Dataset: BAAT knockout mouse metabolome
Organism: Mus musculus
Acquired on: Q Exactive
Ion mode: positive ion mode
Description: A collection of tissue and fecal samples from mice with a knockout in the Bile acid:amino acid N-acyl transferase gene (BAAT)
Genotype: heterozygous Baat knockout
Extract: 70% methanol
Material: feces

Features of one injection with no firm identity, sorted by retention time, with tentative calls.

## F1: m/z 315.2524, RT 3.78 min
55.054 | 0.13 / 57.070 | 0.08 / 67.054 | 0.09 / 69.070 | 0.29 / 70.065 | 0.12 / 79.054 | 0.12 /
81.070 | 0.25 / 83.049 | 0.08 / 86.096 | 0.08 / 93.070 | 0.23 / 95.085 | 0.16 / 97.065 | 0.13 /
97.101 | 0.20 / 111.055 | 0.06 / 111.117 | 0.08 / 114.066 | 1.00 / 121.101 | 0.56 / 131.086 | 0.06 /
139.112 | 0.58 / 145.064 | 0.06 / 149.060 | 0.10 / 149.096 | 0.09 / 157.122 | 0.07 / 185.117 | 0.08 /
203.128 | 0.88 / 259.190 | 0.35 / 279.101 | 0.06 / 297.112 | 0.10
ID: Mass differences fit C4H8 to 259.190. Fragments with one fitting formula: 139.112 C9H15O+, 114.066 C4H8N3O+, 97.101 C7H13+, 95.085 C7H11+, 93.070 C7H9+, 81.070 C6H9+, 69.070 C5H9+, 55.054 C4H7+. No confident formula. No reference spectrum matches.

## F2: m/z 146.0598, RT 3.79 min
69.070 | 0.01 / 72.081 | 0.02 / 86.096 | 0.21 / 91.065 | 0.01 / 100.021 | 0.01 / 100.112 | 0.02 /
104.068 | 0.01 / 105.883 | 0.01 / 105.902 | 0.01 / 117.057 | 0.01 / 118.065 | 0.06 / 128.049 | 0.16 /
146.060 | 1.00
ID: Mass differences fit H2O to 128.049, CO to 118.065. Composition C9H8NO+; not identified further. Estimated probability 1.00.

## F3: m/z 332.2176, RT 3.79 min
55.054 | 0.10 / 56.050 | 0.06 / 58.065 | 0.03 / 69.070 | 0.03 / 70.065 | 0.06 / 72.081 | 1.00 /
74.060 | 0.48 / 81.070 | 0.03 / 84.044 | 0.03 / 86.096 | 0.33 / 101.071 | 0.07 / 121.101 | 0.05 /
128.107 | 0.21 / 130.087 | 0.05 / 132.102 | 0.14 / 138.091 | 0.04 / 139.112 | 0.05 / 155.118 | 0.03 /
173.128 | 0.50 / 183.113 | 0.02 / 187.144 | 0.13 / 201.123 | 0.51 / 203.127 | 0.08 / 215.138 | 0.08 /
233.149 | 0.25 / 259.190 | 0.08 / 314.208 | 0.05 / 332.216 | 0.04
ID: Likely formula C15H29N3O5 ([M+H]+, ion C15H30N3O5+). Class: Polypeptides. Estimated probability 0.97.
Possible structures for C15H29N3O5 [M+H]+ (probability): Leu-Thr-Val, CC(C)CC(N)C(=O)NC(C(=O)NC(C(=O)O)C(C)C)C(C)O (0.07); Val-Thr-Leu, CC(C)CC(NC(=O)C(NC(=O)C(N)C(C)C)C(C)O)C(=O)O (0.07); none of these (0.86)

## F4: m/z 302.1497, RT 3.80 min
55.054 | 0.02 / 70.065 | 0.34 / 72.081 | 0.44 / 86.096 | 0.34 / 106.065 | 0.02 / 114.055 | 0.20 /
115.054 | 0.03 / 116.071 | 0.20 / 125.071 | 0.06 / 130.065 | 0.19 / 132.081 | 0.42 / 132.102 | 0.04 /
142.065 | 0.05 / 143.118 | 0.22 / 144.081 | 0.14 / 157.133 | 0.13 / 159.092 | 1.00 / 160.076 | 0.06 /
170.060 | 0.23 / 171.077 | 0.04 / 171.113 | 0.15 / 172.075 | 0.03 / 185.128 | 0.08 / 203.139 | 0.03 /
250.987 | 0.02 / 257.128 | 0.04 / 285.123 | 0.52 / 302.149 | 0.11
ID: Mass differences fit NH3 to 285.123. Assigned ions: 285.123 C16H17N2O3+, 159.092 C10H11N2+, 132.081 C9H10N+, 72.081 C4H10N+. [M+H]+ of C16H19N3O3; probably trp-pro, NC(Cc1c[nH]c2ccccc12)C(=O)N1CCCC1C(=O)O or a near isomer. Class: Carboxylic acids and derivatives. Estimated probability 0.80.
Possible structures for C16H19N3O3 [M+H]+ (probability): trp-pro, NC(Cc1c[nH]c2ccccc12)C(=O)N1CCCC1C(=O)O (0.80); none of these (0.20)

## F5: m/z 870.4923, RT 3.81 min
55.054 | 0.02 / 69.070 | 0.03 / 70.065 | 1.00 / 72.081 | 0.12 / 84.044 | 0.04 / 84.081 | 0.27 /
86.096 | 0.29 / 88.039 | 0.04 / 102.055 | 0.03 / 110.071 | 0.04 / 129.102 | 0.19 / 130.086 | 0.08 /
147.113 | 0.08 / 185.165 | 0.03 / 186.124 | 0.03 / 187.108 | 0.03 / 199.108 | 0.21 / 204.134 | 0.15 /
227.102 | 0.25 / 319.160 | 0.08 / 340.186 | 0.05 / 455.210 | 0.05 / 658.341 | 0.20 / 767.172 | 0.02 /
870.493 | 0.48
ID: Fragments with one fitting formula: 147.113 C6H15N2O2+, 130.086 C6H12NO2+, 129.102 C6H13N2O+, 86.096 C5H12N+, 84.081 C5H10N+, 72.081 C4H10N+, 70.065 C4H8N+. Often a marker: 86.096 (leucine or isoleucine immonium), 84.081 (lysine or pipecolate immonium), 70.065 (proline immonium); isomers are possible. No confident formula. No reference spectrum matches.

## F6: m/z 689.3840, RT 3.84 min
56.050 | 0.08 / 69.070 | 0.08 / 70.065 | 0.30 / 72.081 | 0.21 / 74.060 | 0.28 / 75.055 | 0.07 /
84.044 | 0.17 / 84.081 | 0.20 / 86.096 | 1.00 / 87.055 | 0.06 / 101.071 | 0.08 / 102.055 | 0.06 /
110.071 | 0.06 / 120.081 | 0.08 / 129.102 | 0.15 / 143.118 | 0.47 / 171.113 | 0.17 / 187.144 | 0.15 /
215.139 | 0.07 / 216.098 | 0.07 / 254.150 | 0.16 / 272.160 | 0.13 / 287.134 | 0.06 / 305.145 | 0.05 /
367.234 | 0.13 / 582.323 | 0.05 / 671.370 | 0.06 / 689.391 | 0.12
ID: Peaks explained: 143.118 C7H15N2O+, 86.096 C5H12N+. Likely formula C29H52N8O11 ([M+H]+, ion C29H53N8O11+). Estimated probability 0.77.

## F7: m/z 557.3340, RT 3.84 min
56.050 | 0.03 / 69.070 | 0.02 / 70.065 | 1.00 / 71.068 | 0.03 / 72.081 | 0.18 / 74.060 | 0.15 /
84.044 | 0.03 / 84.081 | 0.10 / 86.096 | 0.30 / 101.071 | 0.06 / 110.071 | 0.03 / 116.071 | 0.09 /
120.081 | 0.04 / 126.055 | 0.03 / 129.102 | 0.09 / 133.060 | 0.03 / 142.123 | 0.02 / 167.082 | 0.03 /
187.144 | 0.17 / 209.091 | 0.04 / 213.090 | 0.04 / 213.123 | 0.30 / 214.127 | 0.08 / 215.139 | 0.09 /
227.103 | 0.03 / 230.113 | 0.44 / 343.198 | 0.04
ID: Fragments with one fitting formula: 129.102 C6H13N2O+, 116.071 C5H10NO2+, 101.071 C4H9N2O+, 86.096 C5H12N+, 84.081 C5H10N+, 74.060 C3H8NO+, 72.081 C4H10N+, 70.065 C4H8N+. Often a marker: 86.096 (leucine or isoleucine immonium), 70.065 (proline immonium); isomers are possible. No confident formula. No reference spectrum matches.

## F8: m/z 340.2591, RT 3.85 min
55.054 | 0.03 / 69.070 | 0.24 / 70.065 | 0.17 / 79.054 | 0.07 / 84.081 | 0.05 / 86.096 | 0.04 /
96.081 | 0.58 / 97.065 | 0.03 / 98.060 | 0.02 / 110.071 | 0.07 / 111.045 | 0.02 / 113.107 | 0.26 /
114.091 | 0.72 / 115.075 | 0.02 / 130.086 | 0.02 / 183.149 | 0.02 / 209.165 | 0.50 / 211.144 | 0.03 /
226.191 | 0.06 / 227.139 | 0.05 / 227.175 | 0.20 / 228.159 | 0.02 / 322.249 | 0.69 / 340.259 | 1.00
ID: Mass differences fit H2O to 322.249. [M+H]+ of C18H33N3O3, probably O=C1CCCCCNC(=O)CCCCCNC(=O)CCCCCN1. Estimated probability 0.74.
Possible structures for C18H33N3O3 [M+H]+ (probability): O=C1CCCCCNC(=O)CCCCCNC(=O)CCCCCN1 (0.74); none of these (0.26)

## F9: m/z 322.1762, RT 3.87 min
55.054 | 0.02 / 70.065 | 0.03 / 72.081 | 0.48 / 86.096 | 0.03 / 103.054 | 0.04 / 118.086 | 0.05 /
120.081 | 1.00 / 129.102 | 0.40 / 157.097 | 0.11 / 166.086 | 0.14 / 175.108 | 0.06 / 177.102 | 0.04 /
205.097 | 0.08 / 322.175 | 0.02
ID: [M+H]+ of C16H23N3O4; a weak lead is Val-Gly-Phe, CC(C)C(N)C(=O)NCC(=O)NC(Cc1ccccc1)C(=O)O or something close to it. Class: Polypeptides. Estimated probability 0.67.
Possible structures for C16H23N3O4 [M+H]+ (probability): Val-Gly-Phe, CC(C)C(N)C(=O)NCC(=O)NC(Cc1ccccc1)C(=O)O (0.67); none of these (0.33)

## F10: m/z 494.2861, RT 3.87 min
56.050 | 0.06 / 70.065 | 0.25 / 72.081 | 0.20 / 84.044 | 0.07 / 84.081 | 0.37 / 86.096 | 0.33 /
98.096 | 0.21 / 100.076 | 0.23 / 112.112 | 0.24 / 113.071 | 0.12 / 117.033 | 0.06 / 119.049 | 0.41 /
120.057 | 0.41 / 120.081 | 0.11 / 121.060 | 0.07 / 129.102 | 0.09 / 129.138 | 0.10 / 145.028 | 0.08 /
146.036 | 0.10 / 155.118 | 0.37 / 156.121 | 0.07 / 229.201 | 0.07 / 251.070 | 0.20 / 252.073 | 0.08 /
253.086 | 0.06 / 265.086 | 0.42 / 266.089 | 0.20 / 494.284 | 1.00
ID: Best ion formula, uncertain: C28H37N4O4+. The selected precursor is its M+1 isotope peak. Estimated probability 0.51.

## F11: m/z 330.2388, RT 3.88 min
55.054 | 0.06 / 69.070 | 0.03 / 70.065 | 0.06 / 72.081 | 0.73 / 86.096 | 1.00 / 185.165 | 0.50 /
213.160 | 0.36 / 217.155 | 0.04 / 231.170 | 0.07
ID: [M+H]+ of C16H31N3O4; a weak lead is Val-Val-Ile, CCC(C)C(NC(=O)C(NC(=O)C(N)C(C)C)C(C)C)C(=O)O or something close to it. Class: Polypeptides. Estimated probability 0.52.
Possible structures for C16H31N3O4 [M+H]+ (probability): Val-Val-Ile, CCC(C)C(NC(=O)C(NC(=O)C(N)C(C)C)C(C)C)C(=O)O (0.21); Val-Ile-Val, CCC(C)C(NC(=O)C(N)C(C)C)C(=O)NC(C(=O)O)C(C)C (0.13); none of these (0.66)

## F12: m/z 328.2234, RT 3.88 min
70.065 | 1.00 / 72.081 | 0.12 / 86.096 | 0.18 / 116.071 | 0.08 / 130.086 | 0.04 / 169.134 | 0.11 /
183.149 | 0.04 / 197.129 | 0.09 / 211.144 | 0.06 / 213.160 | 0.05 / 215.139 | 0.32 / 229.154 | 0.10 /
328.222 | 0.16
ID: [M+H]+ of C16H29N3O4; a weak lead is CCC(C)C(NC(=O)C1CCCN1C(=O)C(N)C(C)C)C(=O)O or something close to it. Estimated probability 0.52.
Possible structures for C16H29N3O4 [M+H]+ (probability): Ile-Pro-Val, CCC(C)C(N)C(=O)N1CCCC1C(=O)NC(C(=O)O)C(C)C (0.28); Leu-Pro-Val, CC(C)CC(N)C(=O)N1CCCC1C(=O)NC(C(=O)O)C(C)C (0.10); CCC(C)C(NC(=O)C1CCCN1C(=O)C(N)C(C)C)C(=O)O (0.03); none of these (0.59)

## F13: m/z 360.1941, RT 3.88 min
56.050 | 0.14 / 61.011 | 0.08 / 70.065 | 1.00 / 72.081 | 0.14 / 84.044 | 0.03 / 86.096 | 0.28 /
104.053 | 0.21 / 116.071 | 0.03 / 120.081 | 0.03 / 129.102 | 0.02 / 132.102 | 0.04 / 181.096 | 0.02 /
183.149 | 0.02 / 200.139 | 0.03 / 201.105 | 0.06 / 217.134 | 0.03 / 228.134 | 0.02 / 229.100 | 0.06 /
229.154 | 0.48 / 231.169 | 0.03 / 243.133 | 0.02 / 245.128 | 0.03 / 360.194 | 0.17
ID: Likely formula C16H29N3O4S ([M+H]+, ion C16H30N3O4S+). This scan alone may not settle the call. Estimated probability 0.84.
Possible structures for C16H29N3O4S [M+H]+ (probability): Met-Pro-Leu, CSCCC(N)C(=O)N1CCCC1C(=O)NC(CC(C)C)C(=O)O (0.16); Met-Pro-Ile, CCC(C)C(NC(=O)C1CCCN1C(=O)C(N)CCSC)C(=O)O (0.13); none of these (0.71)

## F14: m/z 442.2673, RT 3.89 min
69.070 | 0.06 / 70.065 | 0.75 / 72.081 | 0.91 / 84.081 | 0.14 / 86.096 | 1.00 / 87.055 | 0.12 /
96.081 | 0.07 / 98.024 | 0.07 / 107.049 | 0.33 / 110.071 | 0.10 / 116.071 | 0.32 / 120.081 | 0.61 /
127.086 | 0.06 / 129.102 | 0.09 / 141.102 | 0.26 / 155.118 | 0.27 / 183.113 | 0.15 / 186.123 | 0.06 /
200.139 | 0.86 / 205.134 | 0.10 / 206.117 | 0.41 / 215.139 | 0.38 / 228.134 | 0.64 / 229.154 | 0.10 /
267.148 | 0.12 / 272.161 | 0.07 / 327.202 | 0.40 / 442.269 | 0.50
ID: Fragments with one fitting formula: 155.118 C8H15N2O+, 141.102 C7H13N2O+, 120.081 C8H10N+, 116.071 C5H10NO2+, 107.049 C7H7O+, 86.096 C5H12N+, 72.081 C4H10N+, 70.065 C4H8N+. Often a marker: 120.081 (phenylalanine immonium), 86.096 (leucine or isoleucine immonium), 70.065 (proline immonium); isomers are possible. Formula candidates: C23H37N3NaO4+ (score 0.09, explains 92%). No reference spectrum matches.

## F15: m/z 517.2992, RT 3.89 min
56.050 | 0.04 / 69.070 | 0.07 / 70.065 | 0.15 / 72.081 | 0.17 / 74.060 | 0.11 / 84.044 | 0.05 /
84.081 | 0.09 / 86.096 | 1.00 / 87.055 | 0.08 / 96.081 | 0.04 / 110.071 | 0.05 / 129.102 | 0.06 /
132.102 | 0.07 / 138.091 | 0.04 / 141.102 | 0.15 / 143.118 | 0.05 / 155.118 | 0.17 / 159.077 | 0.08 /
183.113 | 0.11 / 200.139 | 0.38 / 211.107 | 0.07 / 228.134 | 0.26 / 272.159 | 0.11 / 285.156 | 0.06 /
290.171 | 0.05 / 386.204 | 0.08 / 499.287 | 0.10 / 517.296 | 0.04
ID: Best ion formula, uncertain: C22H41N6O8+. Estimated probability 0.69.

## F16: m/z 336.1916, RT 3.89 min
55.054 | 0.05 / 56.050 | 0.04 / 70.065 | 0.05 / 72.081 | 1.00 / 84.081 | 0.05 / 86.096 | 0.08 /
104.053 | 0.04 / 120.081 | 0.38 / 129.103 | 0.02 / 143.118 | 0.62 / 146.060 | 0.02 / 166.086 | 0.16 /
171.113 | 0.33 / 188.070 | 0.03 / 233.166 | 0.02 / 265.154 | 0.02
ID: Main product ions: 171.113 C8H15N2O2+, 143.118 C7H15N2O+, 120.081 C8H10N+, 72.081 C4H10N+. Likely formula C17H25N3O4 ([M+H]+, ion C17H26N3O4+). Class: Polypeptides. Estimated probability 0.96.
Possible structures for C17H25N3O4 [M+H]+ (probability): Ala-Val-Phe, CC(N)C(=O)NC(C(=O)NC(Cc1ccccc1)C(=O)O)C(C)C (0.24); Val-Ala-Phe, CC(NC(=O)C(N)C(C)C)C(=O)NC(Cc1ccccc1)C(=O)O (0.22); none of these (0.54)

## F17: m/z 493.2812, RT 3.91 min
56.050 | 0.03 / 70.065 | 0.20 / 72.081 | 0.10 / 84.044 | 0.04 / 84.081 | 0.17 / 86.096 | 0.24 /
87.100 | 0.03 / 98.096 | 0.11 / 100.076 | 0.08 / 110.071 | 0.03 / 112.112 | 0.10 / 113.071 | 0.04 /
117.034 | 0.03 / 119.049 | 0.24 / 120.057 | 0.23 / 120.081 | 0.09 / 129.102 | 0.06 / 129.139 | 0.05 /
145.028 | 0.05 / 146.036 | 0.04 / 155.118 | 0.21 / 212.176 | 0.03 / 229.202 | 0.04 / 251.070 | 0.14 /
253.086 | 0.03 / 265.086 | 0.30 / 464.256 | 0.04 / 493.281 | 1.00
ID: Fragments: 265.086 C17H13O3+, 119.049 C8H7O+. Best ion formula, uncertain: C28H37N4O4+. Estimated probability 0.50.
Possible structures for C28H36N4O4 [M+H]+ (probability): O=C1C2c3cc(ccc3OC2c2ccc(O)cc2)C2CC(O)=NCCCN1CCCCNCCCN2 (0.21); none of these (0.79)

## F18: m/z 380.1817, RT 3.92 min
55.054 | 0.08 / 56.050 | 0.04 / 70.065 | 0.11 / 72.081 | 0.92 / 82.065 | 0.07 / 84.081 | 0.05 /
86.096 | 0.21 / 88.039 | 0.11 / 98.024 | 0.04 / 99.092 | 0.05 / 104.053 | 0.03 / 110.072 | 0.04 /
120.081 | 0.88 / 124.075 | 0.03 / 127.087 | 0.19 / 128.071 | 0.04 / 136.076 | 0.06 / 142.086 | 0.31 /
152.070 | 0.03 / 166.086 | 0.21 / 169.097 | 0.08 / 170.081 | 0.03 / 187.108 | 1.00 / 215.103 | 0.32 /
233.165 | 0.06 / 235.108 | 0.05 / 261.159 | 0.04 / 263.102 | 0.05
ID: Fragment formulas: 187.108 C8H15N2O3+, 120.081 C8H10N+, 72.081 C4H10N+. [M+H]+ of C18H25N3O6; a weak lead is Val-Asp-Phe, CC(C)C(N)C(=O)NC(CC(=O)O)C(=O)NC(Cc1ccccc1)C(=O)O or something close to it. Class: Polypeptides. Estimated probability 0.55.
Possible structures for C18H25N3O6 [M+H]+ (probability): Val-Asp-Phe, CC(C)C(N)C(=O)NC(CC(=O)O)C(=O)NC(Cc1ccccc1)C(=O)O (0.55); none of these (0.45)

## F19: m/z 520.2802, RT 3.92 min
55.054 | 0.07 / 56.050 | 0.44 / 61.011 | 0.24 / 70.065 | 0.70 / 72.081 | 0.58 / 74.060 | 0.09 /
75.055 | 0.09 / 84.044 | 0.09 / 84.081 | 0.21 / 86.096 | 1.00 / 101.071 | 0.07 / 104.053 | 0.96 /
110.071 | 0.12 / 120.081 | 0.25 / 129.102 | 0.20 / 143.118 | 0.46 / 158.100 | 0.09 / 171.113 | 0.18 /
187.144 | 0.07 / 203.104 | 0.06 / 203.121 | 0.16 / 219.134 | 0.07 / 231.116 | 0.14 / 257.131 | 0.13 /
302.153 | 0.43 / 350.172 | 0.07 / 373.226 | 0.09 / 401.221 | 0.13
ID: Fragments with one fitting formula: 143.118 C7H15N2O+, 129.102 C6H13N2O+, 120.081 C8H10N+, 86.096 C5H12N+, 84.081 C5H10N+, 72.081 C4H10N+, 70.065 C4H8N+, 56.050 C3H6N+. Often a marker: 120.081 (phenylalanine immonium), 86.096 (leucine or isoleucine immonium), 84.081 (lysine or pipecolate immonium); isomers are possible. Formula candidates: C22H42N5O7S+ (score 0.09, explains 100%). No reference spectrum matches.
